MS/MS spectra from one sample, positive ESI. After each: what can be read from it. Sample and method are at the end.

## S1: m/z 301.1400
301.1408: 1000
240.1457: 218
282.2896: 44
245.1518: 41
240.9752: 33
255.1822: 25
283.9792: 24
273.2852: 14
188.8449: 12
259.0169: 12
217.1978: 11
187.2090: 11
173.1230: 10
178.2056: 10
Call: Best ion formula, uncertain: C16H22NaO4+. This scan alone may not settle the call. RT = 27.8 min

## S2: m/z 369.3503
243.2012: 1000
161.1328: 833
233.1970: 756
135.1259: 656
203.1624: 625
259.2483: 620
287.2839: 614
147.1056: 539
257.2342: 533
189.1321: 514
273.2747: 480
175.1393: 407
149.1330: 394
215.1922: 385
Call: Composition C27H45+; not identified further. This scan alone may not settle the call. Much of the strong signal is not assigned to this ion. RT = 27.6 min

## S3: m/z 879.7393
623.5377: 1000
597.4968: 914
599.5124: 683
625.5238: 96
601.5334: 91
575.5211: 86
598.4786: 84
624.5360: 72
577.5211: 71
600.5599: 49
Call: Composition C55H100NaO6+; not identified further. This scan alone may not settle the call. RT = 27.7 min

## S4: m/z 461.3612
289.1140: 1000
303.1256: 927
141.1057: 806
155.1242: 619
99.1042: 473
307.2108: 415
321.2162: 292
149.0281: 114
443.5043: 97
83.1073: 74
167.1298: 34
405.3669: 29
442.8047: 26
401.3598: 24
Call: Composition C29H49O4+; not identified further. This scan alone may not settle the call. Much of the strong signal is not assigned to this ion. RT = 27.5 min

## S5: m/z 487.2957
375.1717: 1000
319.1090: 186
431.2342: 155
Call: Tentatively CC(C)(C)c1cc2c(c(C(C)(C)C)c1)OP(=O)(O)Oc1c(cc(C(C)(C)C)cc1C(C)(C)C)C2 (C29H43O4P, [M+H]+). Likely class: Organic phosphoric acids and derivatives. Estimated probability 0.54. RT = 27.1 min.
Annotated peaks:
319.1090 C17H20O4P+
375.1717 C21H28O4P+
431.2342 C25H36O4P+ (loss of C4H8)
Possible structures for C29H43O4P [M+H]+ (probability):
CC(C)(C)c1cc2c(c(C(C)(C)C)c1)OP(=O)(O)Oc1c(cc(C(C)(C)C)cc1C(C)(C)C)C2 0.54
CC(C)(C)c1ccc2c(C(C)(C)C)c1Cc1c(C(C)(C)C)ccc(c1C(C)(C)C)OP(=O)(O)O2 0.04
COP1(=O)Oc2c(cc(C(C)(C)C)cc2C(C)(C)C)-c2cc(C(C)(C)C)cc(C(C)(C)C)c2O1 0.04
CC(C)(C)c1cc2c(c(C(C)(C)C)c1)Cc1c(cc(C(C)(C)C)cc1C(C)(C)C)OP(=O)(O)O2 0.04
none of these 0.34

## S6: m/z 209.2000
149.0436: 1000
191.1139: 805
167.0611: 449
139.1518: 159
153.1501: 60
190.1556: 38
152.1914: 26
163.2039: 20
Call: Best ion formula, uncertain: C13H25N2+. This scan alone may not settle the call. Much of the strong signal is not assigned to this ion. RT = 27.5 min

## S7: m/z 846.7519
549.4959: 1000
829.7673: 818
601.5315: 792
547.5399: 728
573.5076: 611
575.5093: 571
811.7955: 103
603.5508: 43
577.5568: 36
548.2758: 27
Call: Composition C53H100NO6+; not identified further. RT = 27.2 min

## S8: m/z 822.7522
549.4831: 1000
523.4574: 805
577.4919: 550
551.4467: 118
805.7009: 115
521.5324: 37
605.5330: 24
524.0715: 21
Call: Composition C51H100NO6+; not identified further. RT = 27.6 min

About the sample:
Organism: Homo sapiens
MS platform: LTQ Velos ETD
Preparation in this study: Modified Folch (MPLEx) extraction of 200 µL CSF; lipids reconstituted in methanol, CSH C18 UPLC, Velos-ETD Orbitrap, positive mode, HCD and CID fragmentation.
Material: cerebrospinal fluid
Clinical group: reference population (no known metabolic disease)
Method: lipidomics LC-MS/MS positive mode
Title: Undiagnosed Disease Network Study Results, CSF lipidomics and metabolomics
